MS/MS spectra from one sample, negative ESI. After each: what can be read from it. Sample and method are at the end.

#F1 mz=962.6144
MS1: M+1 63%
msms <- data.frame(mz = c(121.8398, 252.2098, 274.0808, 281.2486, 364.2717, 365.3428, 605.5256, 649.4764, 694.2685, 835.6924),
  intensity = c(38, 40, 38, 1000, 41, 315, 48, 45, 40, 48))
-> Best ion formula, uncertain: C53H89NO12P-. Estimated probability 0.57. Eluted at 25.3 min. CE 30.
Peak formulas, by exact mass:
  281.2486 C18H33O2-
  364.2717 C18H38NO6-
  365.3428 C24H45O2-
  649.4764 C42H66O3P-

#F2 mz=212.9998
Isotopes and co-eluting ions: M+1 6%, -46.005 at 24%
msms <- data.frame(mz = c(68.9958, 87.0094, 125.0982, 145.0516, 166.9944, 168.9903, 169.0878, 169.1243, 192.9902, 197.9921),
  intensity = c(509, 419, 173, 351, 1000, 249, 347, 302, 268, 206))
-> Best ion formula, uncertain: C4H3F6O3-. Eluted at 25.3 min. CE 30.

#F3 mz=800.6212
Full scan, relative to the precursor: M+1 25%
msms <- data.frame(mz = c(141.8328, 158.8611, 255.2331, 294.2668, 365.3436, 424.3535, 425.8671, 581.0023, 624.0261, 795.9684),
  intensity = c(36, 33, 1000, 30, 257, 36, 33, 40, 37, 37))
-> Likely formula C45H88NO8P ([M-H]-, ion C45H87NO8P-). Class: Glycerophospholipids. A better scan would help confirm this. Estimated probability 0.92. Eluted at 25.3 min. CE 30.
Peak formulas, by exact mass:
  255.2331 C16H31O2-
  365.3436 C24H45O2-

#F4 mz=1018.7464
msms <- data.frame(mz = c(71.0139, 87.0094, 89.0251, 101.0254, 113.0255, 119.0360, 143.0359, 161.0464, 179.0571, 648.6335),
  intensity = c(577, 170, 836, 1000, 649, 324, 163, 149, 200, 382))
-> Likely formula C54H103NO13 ([M+HCOO]-, ion C55H104NO15-). Class: Sphingolipids. A better scan would help confirm this. Estimated probability 0.92. Eluted at 25.3 min. CE 30.
Peak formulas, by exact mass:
  71.0139 C3H3O2-
  87.0094 C3H3O3-
  89.0251 C3H5O3-
  101.0254 C4H5O3-
  113.0255 C5H5O3-
  119.0360 C4H7O4-
  143.0359 C6H7O4-
  161.0464 C6H9O5-
  179.0571 C6H11O6-
  648.6335 C42H82NO3-

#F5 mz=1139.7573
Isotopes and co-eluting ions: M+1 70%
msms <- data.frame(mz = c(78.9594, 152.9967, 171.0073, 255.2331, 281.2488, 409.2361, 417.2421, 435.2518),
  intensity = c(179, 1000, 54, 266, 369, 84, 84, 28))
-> Best ion formula, uncertain: C59H113O16P2-. Estimated probability 0.52. Eluted at 25.3 min. CE 30.
Candidates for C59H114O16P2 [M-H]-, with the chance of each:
  CCCCCCCCC=CCCCCCCCC(=O)OC(COC(=O)CCCCCCCCCCCCCCC)COP(=O)(O)OCC(O)COP(=O)(O)OCC(O)COC(=O)CCCCCCCCCCCCCCC 0.15
  CCCCCCCCC=CCCCCCCCC(=O)OCC(COP(=O)(O)OCC(O)COP(=O)(O)OCC(O)COC(=O)CCCCCCCCCCCCCCC)OC(=O)CCCCCCCCCCCCCCC 0.05
  other 0.80
Peak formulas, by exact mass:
  78.9594 O3P-
  152.9967 C3H6O5P-
  171.0073 C3H8O6P-
  255.2331 C16H31O2-
  281.2488 C18H33O2-
  409.2361 C19H38O7P-

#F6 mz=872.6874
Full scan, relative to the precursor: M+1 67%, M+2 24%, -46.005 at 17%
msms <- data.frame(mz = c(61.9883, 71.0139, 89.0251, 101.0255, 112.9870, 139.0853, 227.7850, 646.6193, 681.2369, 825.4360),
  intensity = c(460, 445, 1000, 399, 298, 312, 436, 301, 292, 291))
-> By mass alone: 89.0251 C3H5O3-, 71.0139 C3H3O2-. Possible markers: 89.0251 (lactate). Eluted at 25.5 min. CE 30.

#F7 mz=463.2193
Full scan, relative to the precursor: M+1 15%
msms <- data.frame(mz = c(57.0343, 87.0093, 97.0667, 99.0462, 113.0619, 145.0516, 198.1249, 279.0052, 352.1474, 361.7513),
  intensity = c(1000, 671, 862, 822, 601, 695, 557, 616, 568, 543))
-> Best ion formula, uncertain: C21H35O11-. Eluted at 25.6 min. CE 30.

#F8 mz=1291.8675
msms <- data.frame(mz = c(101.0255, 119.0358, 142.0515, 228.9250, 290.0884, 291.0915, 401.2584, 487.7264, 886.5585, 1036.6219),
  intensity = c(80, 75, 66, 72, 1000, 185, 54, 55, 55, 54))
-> Likely formula C67H124N2O21 ([M-H]-, ion C67H123N2O21-). A better scan would help confirm this. Estimated probability 0.71. Eluted at 25.6 min. CE 30.
Candidates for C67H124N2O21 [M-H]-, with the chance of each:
  GM3 d18:1/26:0, CCCCCCCCCCCCCC=CC(O)C(COC1OC(CO)C(OC2OC(CO)C(O)C(OC3(C(=O)O)CC(O)C(NC(C)=O)C(C(O)C(O)CO)O3)C2O)C(O)C1O)NC(=O)CCCCCCCCCCCCCCCCCCCCCCCCC 0.12
  GM3 d20:1/24:0, CCCCCCCCCCCCCCCC=CC(O)C(COC1OC(CO)C(OC2OC(CO)C(O)C(OC3(C(=O)O)CC(O)C(NC(C)=O)C(C(O)C(O)CO)O3)C2O)C(O)C1O)NC(=O)CCCCCCCCCCCCCCCCCCCCCCC 0.10
  GM3 d18:0/26:1, CCCCCCCCC=CCCCCCCCCCCCCCCCC(=O)NC(COC1OC(CO)C(OC2OC(CO)C(O)C(OC3(C(=O)O)CC(O)C(NC(C)=O)C(C(O)C(O)CO)O3)C2O)C(O)C1O)C(O)CCCCCCCCCCCCCCC 0.10
  GM3 d20:0/24:1, CCCCCCCCC=CCCCCCCCCCCCCCC(=O)NC(COC1OC(CO)C(OC2OC(CO)C(O)C(OC3(C(=O)O)CC(O)C(NC(C)=O)C(C(O)C(O)CO)O3)C2O)C(O)C1O)C(O)CCCCCCCCCCCCCCCCC 0.05
  other 0.63
Peak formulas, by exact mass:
  101.0255 C4H5O3-
  119.0358 C4H7O4-
  142.0515 C6H8NO3-
  290.0884 C11H16NO8-
  401.2584 C27H33N2O-
  886.5585 C46H80NO15-

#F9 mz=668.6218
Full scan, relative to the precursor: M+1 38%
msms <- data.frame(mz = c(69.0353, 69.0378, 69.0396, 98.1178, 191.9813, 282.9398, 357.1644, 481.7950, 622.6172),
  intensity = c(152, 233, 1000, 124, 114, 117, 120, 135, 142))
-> Best ion formula, uncertain: C41H82NO5-. Some main peaks are unassigned, so the spectrum may be mixed. Eluted at 25.7 min. CE 30.

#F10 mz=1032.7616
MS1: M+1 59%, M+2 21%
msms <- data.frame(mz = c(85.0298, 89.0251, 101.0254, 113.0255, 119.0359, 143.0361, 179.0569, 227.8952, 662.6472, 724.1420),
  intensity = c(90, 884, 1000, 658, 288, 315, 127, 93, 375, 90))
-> By mass alone: 89.0251 C3H5O3-, 85.0298 C4H5O2-. Possible markers: 89.0251 (lactate). Eluted at 25.8 min. CE 30.

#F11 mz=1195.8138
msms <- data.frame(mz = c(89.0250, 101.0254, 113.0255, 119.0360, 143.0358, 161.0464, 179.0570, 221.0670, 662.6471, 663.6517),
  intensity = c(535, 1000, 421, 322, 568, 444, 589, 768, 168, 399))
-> Likely formula C61H115NO18 ([M+HCOO]-, ion C62H116NO20-). Class: Sphingolipids. The selected precursor is its M+1 isotope peak. Estimated probability 0.79. Eluted at 25.8 min. CE 30.

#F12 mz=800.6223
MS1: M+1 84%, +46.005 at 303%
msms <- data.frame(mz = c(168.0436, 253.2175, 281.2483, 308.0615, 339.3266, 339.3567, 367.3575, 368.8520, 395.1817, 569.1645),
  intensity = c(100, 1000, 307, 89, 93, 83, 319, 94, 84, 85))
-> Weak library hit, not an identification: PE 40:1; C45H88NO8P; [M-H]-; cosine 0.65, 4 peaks. Eluted at 25.8 min. CE 30.

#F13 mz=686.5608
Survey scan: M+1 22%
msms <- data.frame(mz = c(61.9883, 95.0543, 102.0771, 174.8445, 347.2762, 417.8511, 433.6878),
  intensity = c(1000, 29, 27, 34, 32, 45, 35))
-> Tentative formulas, best first: C39H76NO8- (56% of fragment height). Eluted at 25.9 min. CE 30.

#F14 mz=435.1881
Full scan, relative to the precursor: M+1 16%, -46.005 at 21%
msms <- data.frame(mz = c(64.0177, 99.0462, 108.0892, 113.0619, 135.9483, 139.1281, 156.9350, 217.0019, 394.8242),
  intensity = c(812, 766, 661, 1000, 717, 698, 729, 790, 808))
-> Best ion formula, uncertain: C19H31O11-. This ion alone may not settle the call. Some main peaks are unassigned, so the spectrum may be mixed. Eluted at 25.9 min. CE 30.

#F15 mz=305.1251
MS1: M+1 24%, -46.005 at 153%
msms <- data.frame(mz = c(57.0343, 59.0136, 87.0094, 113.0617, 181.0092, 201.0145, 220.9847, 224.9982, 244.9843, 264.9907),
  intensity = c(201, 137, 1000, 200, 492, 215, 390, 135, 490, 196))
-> Best ion formula, uncertain: C13H21O8-. This ion alone may not settle the call. Eluted at 25.9 min. CE 30.

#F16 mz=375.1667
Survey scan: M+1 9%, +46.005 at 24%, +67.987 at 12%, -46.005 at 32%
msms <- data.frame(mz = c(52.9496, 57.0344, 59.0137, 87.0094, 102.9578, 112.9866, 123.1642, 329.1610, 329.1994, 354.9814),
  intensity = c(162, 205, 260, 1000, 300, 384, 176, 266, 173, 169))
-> Best ion formula, uncertain: C17H27O9-. Eluted at 26.0 min. CE 30.

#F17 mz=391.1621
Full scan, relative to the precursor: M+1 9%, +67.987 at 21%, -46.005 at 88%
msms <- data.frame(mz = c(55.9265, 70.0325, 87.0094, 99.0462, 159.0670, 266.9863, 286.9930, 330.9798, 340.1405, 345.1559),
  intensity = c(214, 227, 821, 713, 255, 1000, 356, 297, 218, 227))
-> Precursor loses CH2O2 to 345.1559. By mass alone: 87.0094 C3H3O3-. Eluted at 26.0 min. CE 30.

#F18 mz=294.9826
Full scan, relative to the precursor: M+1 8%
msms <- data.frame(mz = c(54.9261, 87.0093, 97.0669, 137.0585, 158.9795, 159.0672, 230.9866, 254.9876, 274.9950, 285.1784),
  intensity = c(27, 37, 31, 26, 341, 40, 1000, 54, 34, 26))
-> Likely inorganic or metal-containing ion. Estimated probability 0.80. Eluted at 26.0 min. CE 30.

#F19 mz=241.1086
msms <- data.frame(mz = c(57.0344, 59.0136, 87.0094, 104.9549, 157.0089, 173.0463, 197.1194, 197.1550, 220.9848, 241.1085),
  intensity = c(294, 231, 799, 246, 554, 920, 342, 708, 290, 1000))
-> Best ion formula, uncertain: C12H17O5-. This ion alone may not settle the call. Estimated probability 0.72. The spectrum may be mixed. Eluted at 26.0 min. CE 30.
Peak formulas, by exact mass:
  57.0344 C3H5O-
  59.0136 C2H3O2-
  87.0094 C3H3O3-
  173.0463 C7H9O5-
  197.1194 C11H17O3-
  241.1085 C12H17O5- precursor

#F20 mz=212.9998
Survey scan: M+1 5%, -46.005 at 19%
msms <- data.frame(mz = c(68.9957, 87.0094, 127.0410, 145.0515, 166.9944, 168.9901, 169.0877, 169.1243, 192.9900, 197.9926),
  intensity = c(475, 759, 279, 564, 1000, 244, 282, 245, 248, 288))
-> Best ion formula, uncertain: C4H3F6O3-. Eluted at 26.1 min. CE 30.

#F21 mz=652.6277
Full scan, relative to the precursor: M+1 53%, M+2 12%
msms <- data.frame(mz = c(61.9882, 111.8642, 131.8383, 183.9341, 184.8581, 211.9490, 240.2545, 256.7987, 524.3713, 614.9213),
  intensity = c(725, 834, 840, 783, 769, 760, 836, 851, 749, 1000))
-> Likely inorganic or metal-containing ion. Estimated probability 0.65. Eluted at 26.1 min. CE 30.

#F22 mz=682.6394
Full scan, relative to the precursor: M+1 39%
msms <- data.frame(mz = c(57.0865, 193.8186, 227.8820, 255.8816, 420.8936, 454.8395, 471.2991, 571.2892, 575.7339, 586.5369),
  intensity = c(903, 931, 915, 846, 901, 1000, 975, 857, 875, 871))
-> Likely inorganic or metal-containing ion. Estimated probability 0.65. Eluted at 26.1 min. CE 30.

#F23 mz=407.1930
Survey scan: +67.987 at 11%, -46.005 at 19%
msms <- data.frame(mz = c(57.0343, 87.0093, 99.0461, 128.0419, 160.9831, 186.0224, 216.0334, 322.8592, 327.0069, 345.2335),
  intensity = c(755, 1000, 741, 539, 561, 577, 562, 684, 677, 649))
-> Best ion formula, uncertain: C18H31O10-. Some main peaks are unassigned, so the spectrum may be mixed. Eluted at 26.2 min. CE 30.

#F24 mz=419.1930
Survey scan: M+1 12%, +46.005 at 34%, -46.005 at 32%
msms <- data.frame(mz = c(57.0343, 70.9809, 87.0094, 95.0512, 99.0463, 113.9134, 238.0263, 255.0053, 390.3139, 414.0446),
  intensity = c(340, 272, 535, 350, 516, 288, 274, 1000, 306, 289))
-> By mass alone: 87.0094 C3H3O3-, 57.0343 C3H5O-. Eluted at 26.3 min. CE 30.

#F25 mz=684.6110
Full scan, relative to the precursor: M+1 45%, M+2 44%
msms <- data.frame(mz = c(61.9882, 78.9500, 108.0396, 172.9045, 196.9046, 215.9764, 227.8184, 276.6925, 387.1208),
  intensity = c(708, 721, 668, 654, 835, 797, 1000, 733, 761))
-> Likely inorganic or metal-containing ion. Estimated probability 0.65. Eluted at 26.4 min. CE 30.

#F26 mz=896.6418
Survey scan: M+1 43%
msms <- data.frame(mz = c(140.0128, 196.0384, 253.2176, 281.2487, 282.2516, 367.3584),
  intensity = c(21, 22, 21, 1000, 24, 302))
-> Likely the lipid PE 42:1 (C47H92NO8P, [M-H+HCOONa]-). This ion alone may not settle the call. Estimated probability 0.86. Eluted at 26.5 min. CE 30.
Peak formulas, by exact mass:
  281.2487 C18H33O2-
  367.3584 C24H47O2-

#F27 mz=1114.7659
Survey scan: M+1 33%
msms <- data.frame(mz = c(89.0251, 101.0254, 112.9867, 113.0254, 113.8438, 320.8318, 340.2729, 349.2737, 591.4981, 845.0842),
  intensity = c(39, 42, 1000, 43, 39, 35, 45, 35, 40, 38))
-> Best ion formula, uncertain: C58H109NNaO17-. This ion alone may not settle the call. Estimated probability 0.61. Eluted at 26.5 min. CE 30.
Peak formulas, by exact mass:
  101.0254 C4H5O3-
  112.9867 C2H2NaO4-
  113.0254 C5H5O3-

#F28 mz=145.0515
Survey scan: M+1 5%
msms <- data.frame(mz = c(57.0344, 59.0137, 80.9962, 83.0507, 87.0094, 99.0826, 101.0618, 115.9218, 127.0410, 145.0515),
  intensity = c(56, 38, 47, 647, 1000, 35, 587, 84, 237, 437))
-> Best ion formula, uncertain: C6H9O4-. Estimated probability 0.90. Eluted at 26.5 min. CE 30.
Peak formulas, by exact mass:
  57.0344 C3H5O-
  83.0507 C5H7O-
  87.0094 C3H3O3-
  101.0618 C5H9O2-
  127.0410 C6H7O3-
  145.0515 C6H9O4- precursor

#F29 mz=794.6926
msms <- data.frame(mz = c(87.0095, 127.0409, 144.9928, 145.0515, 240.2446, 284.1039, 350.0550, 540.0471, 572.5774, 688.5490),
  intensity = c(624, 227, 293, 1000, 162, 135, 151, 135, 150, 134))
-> By mass alone: 127.0409 C6H7O3-, 87.0095 C3H3O3-. Eluted at 26.6 min. CE 30.

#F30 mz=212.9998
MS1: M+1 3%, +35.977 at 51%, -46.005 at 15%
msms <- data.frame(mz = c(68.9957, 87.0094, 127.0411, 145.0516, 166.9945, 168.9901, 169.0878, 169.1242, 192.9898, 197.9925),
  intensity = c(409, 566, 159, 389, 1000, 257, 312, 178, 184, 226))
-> Best ion formula, uncertain: C4H3F6O3-. Eluted at 26.6 min. CE 30.

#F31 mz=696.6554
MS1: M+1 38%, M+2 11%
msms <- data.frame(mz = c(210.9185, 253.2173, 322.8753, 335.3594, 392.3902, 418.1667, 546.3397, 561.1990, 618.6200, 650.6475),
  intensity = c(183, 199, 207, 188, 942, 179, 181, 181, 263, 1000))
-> Composition C43H86NO5-; not identified further. Class: Sphingolipids. A better scan would help confirm this. Estimated probability 0.97. Eluted at 26.8 min. CE 30.
Peak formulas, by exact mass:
  253.2173 C16H29O2-
  392.3902 C26H50NO-
  618.6200 C41H80NO2-
  650.6475 C42H84NO3-

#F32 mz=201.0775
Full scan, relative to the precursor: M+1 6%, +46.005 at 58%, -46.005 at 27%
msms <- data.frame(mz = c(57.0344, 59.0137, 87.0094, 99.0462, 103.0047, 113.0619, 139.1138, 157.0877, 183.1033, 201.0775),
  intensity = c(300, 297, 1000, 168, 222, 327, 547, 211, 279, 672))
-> Best ion formula, uncertain: C9H13O5-. Estimated probability 0.85. Eluted at 26.8 min. CE 30.
Peak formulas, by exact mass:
  57.0344 C3H5O-
  59.0137 C2H3O2-
  87.0094 C3H3O3-
  99.0462 C5H7O2-
  103.0047 C3H3O4-
  113.0619 C6H9O2-
  157.0877 C8H13O3-
  201.0775 C9H13O5- precursor

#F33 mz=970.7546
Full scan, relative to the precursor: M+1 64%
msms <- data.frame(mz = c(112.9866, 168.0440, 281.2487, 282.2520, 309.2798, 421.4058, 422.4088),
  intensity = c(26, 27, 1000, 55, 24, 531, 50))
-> Tentatively the lipid PC 46:2 (C54H104NO8P, [M+HCOO]-). Estimated probability 0.51. Eluted at 26.9 min. CE 30.
Peak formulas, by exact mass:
  281.2487 C18H33O2-
  421.4058 C28H53O2-

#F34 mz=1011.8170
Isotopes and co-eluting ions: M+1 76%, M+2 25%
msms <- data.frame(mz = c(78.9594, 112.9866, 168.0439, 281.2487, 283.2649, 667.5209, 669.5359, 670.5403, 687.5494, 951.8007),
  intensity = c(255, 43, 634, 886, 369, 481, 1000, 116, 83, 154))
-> Best ion formula, uncertain: C58H112N2O9P-. Estimated probability 0.66. Eluted at 27.0 min. CE 30.
Candidates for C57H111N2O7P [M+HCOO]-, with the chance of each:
  CCCCCCC=CCCCCCCCCCC(=O)OC(C=CCCCCCCCCCCCCC)C(COP(=O)([O-])OCC[N+](C)(C)C)NC(=O)CCCCCCCCCCCCCCC 0.16
  CCCCCCC=CCCCCCCCCCC(=O)OC(C=CCCCCCCCCCCC)C(COP(=O)([O-])OCC[N+](C)(C)C)NC(=O)CCCCCCCCCCCCCCCCC 0.08
  other 0.76
Peak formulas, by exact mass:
  78.9594 O3P-
  168.0439 C4H11NO4P-
  281.2487 C18H33O2-
  283.2649 C18H35O2-
  667.5209 C38H72N2O5P-
  669.5359 C38H74N2O5P-

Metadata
Source: Homo sapiens
Instrument: Thermo Q Exactive Orbitrap
Extract: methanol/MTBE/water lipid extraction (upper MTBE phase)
Material: pancreatic cancer cells
Strain: MiaPaCa-2
This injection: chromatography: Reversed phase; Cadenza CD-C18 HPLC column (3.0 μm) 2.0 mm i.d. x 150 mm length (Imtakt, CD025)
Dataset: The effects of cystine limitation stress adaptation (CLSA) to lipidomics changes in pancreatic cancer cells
